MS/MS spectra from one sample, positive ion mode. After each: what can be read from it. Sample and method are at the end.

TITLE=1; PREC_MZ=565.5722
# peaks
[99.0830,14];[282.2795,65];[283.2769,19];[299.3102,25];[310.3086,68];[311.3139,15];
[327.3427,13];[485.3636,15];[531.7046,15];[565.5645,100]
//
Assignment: The ion is C36H73N2O2+. This scan alone may not settle the call. It comes off at 8.6 min.

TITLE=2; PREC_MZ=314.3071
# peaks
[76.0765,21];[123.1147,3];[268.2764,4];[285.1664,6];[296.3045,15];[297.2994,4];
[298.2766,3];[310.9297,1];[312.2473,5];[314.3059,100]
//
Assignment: Likely formula C19H39NO2 ([M+H]+, ion C19H40NO2+). It comes off at 7.0 min.
Assigned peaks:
314.3059 C19H40NO2+ (precursor)
298.2766 C18H36NO2+ loss of CH4
76.0765 C3H10NO+
Structure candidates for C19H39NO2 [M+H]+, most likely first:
R-Palmitoyl-(2-methyl) Ethanolamide, CCCCCCCCCCCCCCCC(=O)NCC(C)O (0.14)
something else (0.86)

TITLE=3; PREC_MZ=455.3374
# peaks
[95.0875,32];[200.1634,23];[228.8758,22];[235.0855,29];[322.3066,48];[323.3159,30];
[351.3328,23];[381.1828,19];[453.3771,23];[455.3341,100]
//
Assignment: Ion formula probably C24H48NaO6+. Another ion of the same compound would help confirm this. It comes off at 7.7 min.

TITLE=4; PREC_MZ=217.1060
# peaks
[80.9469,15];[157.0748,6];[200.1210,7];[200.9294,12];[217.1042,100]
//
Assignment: Reads as inorganic or metal-containing ion. This scan alone may not settle the call. It comes off at 9.2 min.

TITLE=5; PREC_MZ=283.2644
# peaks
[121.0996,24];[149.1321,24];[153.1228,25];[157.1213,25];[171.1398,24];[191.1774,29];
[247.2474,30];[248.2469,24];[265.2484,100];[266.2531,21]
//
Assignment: Ion formula probably C18H35O2+. Much of the strong signal is not assigned to this ion. It comes off at 7.7 min.

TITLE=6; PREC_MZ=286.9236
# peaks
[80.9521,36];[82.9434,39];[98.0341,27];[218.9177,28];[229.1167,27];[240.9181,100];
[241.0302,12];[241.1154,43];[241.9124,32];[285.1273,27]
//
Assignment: Reads as inorganic or metal-containing ion. This scan alone may not settle the call. It comes off at 9.3 min.

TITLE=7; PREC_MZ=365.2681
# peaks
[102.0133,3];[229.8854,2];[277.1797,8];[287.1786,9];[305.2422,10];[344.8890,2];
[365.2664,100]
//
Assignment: Tentatively the lipid MG 17:1 (C20H38O4, [M+Na]+). Another ion of the same compound would help confirm this. It comes off at 7.0 min.
Assigned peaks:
365.2664 C20H38NaO4+ (precursor)
305.2422 C18H34NaO2+ loss of C2H4O2
277.1797 C15H26NaO3+ loss of C5H12O

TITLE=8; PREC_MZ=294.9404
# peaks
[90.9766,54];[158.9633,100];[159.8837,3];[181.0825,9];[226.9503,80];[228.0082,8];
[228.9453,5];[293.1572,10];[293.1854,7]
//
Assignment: Reads as inorganic or metal-containing ion. It comes off at 9.7 min.

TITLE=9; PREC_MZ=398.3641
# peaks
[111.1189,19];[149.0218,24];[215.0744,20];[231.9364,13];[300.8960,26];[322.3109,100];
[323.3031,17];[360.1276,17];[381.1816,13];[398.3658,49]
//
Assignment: The ion is C24H48NO3+. This scan alone may not settle the call. It comes off at 7.4 min.

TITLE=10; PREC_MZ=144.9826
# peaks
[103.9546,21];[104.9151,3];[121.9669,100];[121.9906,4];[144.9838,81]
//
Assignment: The ion is C5H2N2NaS+. This scan alone may not settle the call. Much of the strong signal is not assigned to this ion. It comes off at 9.7 min.

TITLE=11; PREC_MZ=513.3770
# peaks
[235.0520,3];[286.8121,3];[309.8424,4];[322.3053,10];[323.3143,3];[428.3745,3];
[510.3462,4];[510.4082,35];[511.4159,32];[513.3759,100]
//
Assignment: The ion is C27H54NaO7+. Another ion of the same compound would help confirm this. It comes off at 7.8 min.

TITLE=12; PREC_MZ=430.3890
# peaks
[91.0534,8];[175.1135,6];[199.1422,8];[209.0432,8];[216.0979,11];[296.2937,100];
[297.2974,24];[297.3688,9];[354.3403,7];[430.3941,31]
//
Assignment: Ion formula probably C25H52NO4+. It comes off at 7.5 min.
Assigned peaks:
430.3941 C25H52NO4+ (precursor)
354.3403 C22H44NO2+ loss of C3H8O2
296.2937 C19H38NO+
175.1135 C12H15O+
91.0534 C7H7+

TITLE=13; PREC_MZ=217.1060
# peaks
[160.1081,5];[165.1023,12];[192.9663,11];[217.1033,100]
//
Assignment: Reads as inorganic or metal-containing ion. This scan alone may not settle the call. It comes off at 8.7 min.

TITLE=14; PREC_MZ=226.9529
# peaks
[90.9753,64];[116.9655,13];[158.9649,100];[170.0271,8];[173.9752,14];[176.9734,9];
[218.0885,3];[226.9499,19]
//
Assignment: Likely salt cluster ion: C3H3O6Na4+. This scan alone may not settle the call. It comes off at 9.6 min.

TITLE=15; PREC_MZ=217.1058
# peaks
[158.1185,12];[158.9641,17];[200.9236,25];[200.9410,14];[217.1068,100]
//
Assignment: Reads as inorganic or metal-containing ion. This scan alone may not settle the call. It comes off at 9.2 min.

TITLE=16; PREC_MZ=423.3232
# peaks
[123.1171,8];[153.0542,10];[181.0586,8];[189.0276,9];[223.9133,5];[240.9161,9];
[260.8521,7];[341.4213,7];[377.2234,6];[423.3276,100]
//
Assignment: Ion formula probably C27H44NaO2+. Another ion of the same compound would help confirm this. It comes off at 8.2 min.

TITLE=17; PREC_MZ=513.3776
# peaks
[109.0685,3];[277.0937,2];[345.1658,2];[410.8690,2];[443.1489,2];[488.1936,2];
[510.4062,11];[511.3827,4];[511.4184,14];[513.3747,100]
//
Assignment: The ion is C27H54NaO7+. Another ion of the same compound would help confirm this. It comes off at 7.8 min.

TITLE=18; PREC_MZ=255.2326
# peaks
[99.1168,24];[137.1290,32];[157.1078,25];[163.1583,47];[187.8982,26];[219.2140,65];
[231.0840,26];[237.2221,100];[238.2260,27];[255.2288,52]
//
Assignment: The ion is C16H31O2+. Much of the strong signal is not assigned to this ion. It comes off at 7.1 min.

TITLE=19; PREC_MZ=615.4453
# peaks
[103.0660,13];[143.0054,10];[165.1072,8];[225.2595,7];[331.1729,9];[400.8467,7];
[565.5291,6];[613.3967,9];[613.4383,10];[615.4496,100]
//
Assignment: Ion formula probably C32H64NaO9+. Another ion of the same compound would help confirm this. It comes off at 8.1 min.

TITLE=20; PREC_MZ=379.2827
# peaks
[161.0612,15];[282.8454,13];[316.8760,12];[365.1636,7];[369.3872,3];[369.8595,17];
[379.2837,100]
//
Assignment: The ion is C21H40NaO4+. Another ion of the same compound would help confirm this. It comes off at 7.4 min.

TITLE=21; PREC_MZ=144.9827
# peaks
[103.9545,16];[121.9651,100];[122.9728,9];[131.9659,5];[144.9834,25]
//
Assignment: Ion formula probably C5H2N2NaS+. This scan alone may not settle the call. Much of the strong signal is not assigned to this ion. It comes off at 9.1 min.

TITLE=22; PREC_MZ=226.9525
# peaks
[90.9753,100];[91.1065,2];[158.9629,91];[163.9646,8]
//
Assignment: Reads as inorganic or metal-containing ion. It comes off at 9.5 min.

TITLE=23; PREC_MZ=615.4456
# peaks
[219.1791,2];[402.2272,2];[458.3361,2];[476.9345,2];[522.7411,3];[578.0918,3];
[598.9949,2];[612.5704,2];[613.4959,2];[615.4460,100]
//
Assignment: Ion formula probably C32H64NaO9+. Another ion of the same compound would help confirm this. It comes off at 8.1 min.

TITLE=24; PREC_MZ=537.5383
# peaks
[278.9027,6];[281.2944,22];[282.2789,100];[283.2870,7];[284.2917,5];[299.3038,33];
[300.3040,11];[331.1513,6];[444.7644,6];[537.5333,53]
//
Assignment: [M+H]+ of C34H68N2O2; probably N-[2-(hexadecanoylamino)ethyl]hexadecanamide, CCCCCCCCCCCCCCCC(=O)NCCNC(=O)CCCCCCCCCCCCCCC or a near isomer. Likely class: Fatty Acyls. It comes off at 8.9 min.
Assigned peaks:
537.5333 C34H69N2O2+ (precursor)
299.3038 C18H39N2O+
284.2917 C18H38NO+
282.2789 C18H36NO+
281.2944 C18H37N2+
Structure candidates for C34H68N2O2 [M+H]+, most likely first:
N-[2-(hexadecanoylamino)ethyl]hexadecanamide, CCCCCCCCCCCCCCCC(=O)NCCNC(=O)CCCCCCCCCCCCCCC (0.70)
something else (0.30)

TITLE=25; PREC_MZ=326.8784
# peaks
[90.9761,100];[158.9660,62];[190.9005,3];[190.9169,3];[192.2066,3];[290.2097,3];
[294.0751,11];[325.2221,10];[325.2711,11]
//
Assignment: Reads as inorganic or metal-containing ion. It comes off at 9.1 min.

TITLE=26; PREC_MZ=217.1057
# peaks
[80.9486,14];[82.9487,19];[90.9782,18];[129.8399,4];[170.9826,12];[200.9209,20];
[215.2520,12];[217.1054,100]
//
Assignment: Reads as inorganic or metal-containing ion. This scan alone may not settle the call. It comes off at 9.2 min.

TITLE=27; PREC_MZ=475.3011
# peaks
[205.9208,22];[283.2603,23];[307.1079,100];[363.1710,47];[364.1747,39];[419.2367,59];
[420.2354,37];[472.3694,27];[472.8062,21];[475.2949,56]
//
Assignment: The ion is C28H44O4P+. This scan alone may not settle the call. It comes off at 7.5 min.

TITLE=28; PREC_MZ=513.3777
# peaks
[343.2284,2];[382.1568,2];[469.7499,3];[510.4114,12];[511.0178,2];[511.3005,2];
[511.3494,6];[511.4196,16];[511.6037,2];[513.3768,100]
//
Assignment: The ion is C27H54NaO7+. Another ion of the same compound would help confirm this. It comes off at 7.8 min.

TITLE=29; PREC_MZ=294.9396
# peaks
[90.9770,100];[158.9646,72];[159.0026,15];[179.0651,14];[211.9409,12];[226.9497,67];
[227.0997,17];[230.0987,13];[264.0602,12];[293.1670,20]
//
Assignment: Likely salt cluster ion: C4O4F6Na3+. It comes off at 9.8 min.

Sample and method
Sample origin: Homo sapiens
Acquired on: maXis
Study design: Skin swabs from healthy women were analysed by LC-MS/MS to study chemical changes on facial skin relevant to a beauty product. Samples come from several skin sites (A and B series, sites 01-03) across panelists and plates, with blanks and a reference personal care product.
Sample: material: facial skin swab; clinical group: healthy; extract: ethanol-water 1:1; method: C18 reverse phase, ESI positive, maXis
Title: Shiseido skin samples
